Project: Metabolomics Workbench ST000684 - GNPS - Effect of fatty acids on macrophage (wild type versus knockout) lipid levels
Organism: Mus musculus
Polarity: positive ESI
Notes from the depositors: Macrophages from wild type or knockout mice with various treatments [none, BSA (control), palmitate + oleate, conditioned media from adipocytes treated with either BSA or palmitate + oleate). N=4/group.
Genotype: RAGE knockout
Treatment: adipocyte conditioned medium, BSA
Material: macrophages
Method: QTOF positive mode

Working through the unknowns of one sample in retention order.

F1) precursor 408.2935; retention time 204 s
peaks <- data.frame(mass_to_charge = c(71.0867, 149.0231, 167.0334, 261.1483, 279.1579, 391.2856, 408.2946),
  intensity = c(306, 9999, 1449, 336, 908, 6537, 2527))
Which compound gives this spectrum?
Ion formula probably C24H42NO2S+. A better scan would help confirm this. Some main peaks are unassigned, so the spectrum may be mixed.

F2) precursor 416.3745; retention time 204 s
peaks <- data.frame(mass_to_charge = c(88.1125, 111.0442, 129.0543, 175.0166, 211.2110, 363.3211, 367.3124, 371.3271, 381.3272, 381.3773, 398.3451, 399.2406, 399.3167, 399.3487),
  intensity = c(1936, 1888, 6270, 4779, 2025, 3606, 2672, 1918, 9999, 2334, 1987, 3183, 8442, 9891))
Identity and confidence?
Losses from the precursor: NH3 to 399.3487. Low-mass fragments fit 111.0442 C6H7O2+, 88.1125 C5H14N+.

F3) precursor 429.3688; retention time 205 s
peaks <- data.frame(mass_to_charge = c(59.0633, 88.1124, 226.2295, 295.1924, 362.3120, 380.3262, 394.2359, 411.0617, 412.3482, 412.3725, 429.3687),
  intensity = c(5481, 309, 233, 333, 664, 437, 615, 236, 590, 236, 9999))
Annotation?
Composition C24H49N2O4+; not identified further. This ion alone may not settle the call.

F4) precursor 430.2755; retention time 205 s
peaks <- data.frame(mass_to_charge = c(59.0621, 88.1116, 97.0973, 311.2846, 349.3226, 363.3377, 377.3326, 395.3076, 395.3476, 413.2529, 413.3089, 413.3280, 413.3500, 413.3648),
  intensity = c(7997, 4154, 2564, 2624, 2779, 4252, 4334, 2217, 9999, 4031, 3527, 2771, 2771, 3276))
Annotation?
Ion formula probably C24H41NNaO2S+. This ion alone may not settle the call.

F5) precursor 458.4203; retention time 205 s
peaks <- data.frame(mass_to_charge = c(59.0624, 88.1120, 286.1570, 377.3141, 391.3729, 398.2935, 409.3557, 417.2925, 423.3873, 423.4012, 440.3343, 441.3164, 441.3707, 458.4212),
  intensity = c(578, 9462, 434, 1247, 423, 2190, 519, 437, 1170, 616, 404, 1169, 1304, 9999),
  ion = c(NA, "C5H14N+", NA, NA, NA, NA, NA, NA, NA, NA, NA, NA, NA, "C27H56NO4+ (precursor)"))
Annotation?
Ion formula probably C27H56NO4+. A better scan would help confirm this.

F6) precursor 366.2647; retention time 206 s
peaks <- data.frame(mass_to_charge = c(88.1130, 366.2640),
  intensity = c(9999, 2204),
  ion = c("C5H14N+", "C21H36NO4+ (precursor)"))
What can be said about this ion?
Ion formula probably C21H36NO4+. A better scan would help confirm this.

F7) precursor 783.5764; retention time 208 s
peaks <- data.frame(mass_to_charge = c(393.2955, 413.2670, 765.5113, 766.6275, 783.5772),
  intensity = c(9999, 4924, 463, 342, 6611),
  ion = c("C22H42NaO4+", NA, NA, NA, "C46H80NaO8+ (precursor)"))
What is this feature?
C46H80NaO8+; most likely C46H80O8 as [M+Na]+. No structure assigned.

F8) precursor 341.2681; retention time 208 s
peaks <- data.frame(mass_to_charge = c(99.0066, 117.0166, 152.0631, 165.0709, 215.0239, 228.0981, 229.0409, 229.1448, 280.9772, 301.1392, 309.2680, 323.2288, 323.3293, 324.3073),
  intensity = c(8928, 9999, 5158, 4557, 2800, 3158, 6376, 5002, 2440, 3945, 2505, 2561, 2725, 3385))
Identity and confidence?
Composition C20H37O4+; not identified further. A better scan would help confirm this.

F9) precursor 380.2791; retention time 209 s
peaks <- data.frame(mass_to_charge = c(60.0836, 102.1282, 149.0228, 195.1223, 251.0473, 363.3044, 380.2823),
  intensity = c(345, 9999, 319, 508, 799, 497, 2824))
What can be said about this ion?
Low-mass fragments fit 102.1282 C6H16N+. Candidate ion formulas, none certain: C22H38NO4+ 0.51. Top candidate: [M+H]+ of C22H37NO4.

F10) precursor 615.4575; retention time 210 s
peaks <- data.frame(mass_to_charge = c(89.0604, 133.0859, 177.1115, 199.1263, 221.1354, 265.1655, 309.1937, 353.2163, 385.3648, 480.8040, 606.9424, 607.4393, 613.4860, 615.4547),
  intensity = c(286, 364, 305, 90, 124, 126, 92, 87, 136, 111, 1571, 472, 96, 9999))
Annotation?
Low-mass fragments fit 133.0859 C6H13O3+, 89.0604 C4H9O2+. Possible markers: 133.0859 (polyethylene glycol unit), 89.0604 (polyethylene glycol unit).

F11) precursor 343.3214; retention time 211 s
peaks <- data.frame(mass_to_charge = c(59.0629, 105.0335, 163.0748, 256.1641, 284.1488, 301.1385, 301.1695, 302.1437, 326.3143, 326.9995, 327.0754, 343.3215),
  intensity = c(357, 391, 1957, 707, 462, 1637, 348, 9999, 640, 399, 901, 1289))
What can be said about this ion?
Composition C21H43O3+; not identified further. Some main peaks are unassigned, so the spectrum may be mixed.

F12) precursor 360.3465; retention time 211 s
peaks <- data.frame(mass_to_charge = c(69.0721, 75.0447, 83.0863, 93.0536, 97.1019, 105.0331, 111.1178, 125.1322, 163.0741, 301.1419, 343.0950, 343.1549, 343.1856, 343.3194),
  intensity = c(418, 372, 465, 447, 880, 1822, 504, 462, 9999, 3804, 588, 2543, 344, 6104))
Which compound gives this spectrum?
Losses from the precursor: NH3 to 343.3194. Low-mass fragments fit 97.1019 C7H13+.

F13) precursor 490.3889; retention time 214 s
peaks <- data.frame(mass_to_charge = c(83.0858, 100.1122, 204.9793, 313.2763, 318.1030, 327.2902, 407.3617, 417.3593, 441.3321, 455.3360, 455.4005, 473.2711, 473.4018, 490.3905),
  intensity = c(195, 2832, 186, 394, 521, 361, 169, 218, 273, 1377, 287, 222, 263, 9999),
  ion = c("C6H11+", "C6H14N+", NA, "C22H35N+•", NA, "C20H39O3+", NA, NA, NA, NA, NA, NA, NA, "C30H52NO4+ (precursor)"))
Which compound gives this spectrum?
Ion formula probably C30H52NO4+. A better scan would help confirm this.

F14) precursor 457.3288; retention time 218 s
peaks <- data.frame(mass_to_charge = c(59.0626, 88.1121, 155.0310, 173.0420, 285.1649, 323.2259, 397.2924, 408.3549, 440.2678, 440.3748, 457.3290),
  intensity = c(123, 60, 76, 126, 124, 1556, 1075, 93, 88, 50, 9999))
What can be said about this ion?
Composition C27H46NaO4+; not identified further. This ion alone may not settle the call.

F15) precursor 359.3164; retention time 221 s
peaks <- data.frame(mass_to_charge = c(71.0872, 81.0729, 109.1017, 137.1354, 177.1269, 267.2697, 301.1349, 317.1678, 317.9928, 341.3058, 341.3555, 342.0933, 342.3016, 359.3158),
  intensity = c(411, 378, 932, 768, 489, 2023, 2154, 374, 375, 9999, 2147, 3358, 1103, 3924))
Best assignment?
Composition C21H43O4+; not identified further. A better scan would help confirm this.

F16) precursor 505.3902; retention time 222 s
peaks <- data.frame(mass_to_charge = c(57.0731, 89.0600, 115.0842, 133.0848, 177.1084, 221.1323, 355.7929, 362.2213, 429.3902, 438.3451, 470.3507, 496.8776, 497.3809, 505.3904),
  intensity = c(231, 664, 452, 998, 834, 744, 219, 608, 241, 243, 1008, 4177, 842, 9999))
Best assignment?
Losses from the precursor: H2O + NH3 to 470.3507. Low-mass fragments fit 89.0600 C4H9O2+. Possible markers: 89.0600 (polyethylene glycol unit).

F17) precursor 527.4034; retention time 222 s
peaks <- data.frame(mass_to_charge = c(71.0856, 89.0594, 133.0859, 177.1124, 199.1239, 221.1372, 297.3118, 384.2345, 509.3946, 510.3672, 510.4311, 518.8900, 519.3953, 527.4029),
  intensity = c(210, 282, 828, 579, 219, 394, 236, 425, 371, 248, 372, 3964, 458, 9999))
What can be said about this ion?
Low-mass fragments fit 133.0859 C6H13O3+, 89.0594 C4H9O2+, 71.0856 C5H11+. Possible markers: 133.0859 (polyethylene glycol unit).

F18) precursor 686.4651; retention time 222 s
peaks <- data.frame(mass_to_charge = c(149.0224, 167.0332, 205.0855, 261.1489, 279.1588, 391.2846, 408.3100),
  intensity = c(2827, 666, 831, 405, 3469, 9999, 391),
  ion = c("C8H5O3+", "C8H7O4+", "C12H13O3+", "C16H21O3+", "C16H23O4+", "C24H39O4+", NA))
Which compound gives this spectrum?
Ion formula probably C40H64NO8+. This ion alone may not settle the call.

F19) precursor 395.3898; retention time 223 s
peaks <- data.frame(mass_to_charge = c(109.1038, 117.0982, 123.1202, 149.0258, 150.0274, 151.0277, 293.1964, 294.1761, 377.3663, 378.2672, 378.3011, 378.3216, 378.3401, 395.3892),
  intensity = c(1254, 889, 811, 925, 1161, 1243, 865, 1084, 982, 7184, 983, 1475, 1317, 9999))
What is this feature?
Not annotated.

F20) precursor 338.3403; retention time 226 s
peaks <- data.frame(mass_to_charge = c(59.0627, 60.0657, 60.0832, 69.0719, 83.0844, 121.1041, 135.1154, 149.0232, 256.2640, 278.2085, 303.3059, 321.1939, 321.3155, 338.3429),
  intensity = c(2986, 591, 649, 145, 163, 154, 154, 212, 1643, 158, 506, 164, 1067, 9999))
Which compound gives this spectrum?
Composition C22H44NO+; not identified further.

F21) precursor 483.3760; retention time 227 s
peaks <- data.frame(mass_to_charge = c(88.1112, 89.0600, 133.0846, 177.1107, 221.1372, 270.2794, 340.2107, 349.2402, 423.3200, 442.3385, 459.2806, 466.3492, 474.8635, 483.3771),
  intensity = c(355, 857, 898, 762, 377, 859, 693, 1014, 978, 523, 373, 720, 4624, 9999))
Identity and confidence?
Losses from the precursor: NH3 to 466.3492. Low-mass fragments fit 89.0600 C4H9O2+. Possible markers: 89.0600 (polyethylene glycol unit).

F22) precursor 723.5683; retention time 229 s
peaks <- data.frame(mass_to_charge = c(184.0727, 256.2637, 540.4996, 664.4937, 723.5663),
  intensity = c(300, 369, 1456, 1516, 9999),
  ion = c("C5H15NO4P+", "C16H34NO+", "C33H66NO4+", "C35H71NO8P+", "C38H80N2O8P+ (precursor)"))
Which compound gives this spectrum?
Probably SM 33:0;O4, C38H79N2O8P, as [M+H]+.

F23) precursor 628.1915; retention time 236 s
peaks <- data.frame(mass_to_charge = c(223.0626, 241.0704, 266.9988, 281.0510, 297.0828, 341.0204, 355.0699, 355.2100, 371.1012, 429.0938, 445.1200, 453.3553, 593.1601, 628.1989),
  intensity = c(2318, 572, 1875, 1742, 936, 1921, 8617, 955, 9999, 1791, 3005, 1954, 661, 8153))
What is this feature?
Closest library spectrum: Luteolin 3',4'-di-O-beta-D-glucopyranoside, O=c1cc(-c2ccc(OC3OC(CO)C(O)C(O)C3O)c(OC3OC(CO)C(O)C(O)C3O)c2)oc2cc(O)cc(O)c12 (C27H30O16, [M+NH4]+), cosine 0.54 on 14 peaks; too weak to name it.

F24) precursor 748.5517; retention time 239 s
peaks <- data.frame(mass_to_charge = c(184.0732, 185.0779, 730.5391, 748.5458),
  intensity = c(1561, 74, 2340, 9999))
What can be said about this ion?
Losses from the precursor: H2O to 730.5391. Candidate ion formulas, none certain: C47H74NO6+ 0.85; C45H75NNaO6+ 0.15. Top candidate: [M+H]+ of C47H73NO6.

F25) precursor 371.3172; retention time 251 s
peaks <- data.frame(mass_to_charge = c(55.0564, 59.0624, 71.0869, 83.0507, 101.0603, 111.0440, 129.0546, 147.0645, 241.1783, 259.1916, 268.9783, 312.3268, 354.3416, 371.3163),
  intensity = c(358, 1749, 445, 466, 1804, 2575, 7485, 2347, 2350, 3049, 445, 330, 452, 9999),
  ion = c(NA, NA, NA, NA, "C5H9O2+", "C6H7O2+", "C6H9O3+", "C6H11O4+", NA, "C14H27O4+", NA, NA, NA, "C22H43O4+ (precursor)"))
What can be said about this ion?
Ion formula probably C22H43O4+. This spectrum alone may not be enough to confirm it.
Candidates for C22H42O4 [M+H]+, with the chance of each: Di(2-ethylhexyl) adipate, CCCCC(CC)COC(=O)CCCCC(=O)OCC(CC)CCCC, p=33%; Dioctyl adipate, CCCCCCCCOC(=O)CCCCC(=O)OCCCCCCCC, p=6%; not listed, p=61%

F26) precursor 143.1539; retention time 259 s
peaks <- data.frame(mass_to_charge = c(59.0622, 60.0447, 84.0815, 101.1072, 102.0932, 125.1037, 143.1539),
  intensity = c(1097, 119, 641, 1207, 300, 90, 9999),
  ion = c(NA, NA, "C5H10N+", "C5H13N2+", NA, NA, "C8H19N2+ (precursor)"))
What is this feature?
C8H19N2+; most likely C8H18N2 as [M+H]+. No structure assigned. Class: Organonitrogen compounds.
Candidates for C8H18N2 [M+H]+, with the chance of each: N,N'-di(propan-2-yl)ethene-1,2-diamine, CC(C)NC=CNC(C)C, p=6%; N,N'-di(propan-2-yl)ethanimidamide, CC(=NC(C)C)NC(C)C, p=6%; not listed, p=88%

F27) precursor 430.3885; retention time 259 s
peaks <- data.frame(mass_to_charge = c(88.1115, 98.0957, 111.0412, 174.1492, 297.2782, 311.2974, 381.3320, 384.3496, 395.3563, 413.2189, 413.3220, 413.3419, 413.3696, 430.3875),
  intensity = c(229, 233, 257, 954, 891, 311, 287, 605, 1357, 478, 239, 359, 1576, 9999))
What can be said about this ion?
Low-mass fragments fit 174.1492 C9H20NO2+, 98.0957 C6H12N+, 88.1115 C5H14N+.

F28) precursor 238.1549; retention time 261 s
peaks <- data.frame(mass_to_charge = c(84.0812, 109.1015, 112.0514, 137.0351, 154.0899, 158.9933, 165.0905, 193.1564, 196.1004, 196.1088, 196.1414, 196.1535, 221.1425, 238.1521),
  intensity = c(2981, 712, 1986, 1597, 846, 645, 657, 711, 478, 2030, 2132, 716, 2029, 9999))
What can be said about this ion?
Low-mass fragments fit 109.1015 C8H13+, 84.0812 C5H10N+. Possible markers: 84.0812 (lysine or pipecolate immonium).

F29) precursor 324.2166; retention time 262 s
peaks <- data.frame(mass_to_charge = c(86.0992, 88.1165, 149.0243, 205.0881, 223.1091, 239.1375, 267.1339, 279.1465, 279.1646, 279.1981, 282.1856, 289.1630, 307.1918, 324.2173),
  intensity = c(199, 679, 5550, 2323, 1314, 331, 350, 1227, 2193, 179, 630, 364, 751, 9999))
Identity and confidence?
Ion formula probably C18H30NO4+. This spectrum alone may not be enough to confirm it.
